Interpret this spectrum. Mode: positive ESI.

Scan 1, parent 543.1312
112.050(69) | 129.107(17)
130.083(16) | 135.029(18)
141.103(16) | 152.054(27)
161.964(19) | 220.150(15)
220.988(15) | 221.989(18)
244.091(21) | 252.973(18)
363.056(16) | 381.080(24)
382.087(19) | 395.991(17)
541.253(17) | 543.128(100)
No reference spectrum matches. Formula: undetermined. Mass differences fit C6H10O5 to 381.080. By mass alone: 141.103 C7H13N2O+, 112.050 C4H6N3O+. Eluted at 0.4 min.

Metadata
Organism or sample type: Solanum tuberosum
Acquired on: maXis Impact
Study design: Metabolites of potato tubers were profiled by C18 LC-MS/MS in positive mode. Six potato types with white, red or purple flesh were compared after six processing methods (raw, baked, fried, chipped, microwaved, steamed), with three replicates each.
This injection: treatment: Microwaved; flesh color: White; material: potato tuber; strain: Russet Burbank; method: C18 reversed-phase, positive polarity, maXis Impact
Dataset: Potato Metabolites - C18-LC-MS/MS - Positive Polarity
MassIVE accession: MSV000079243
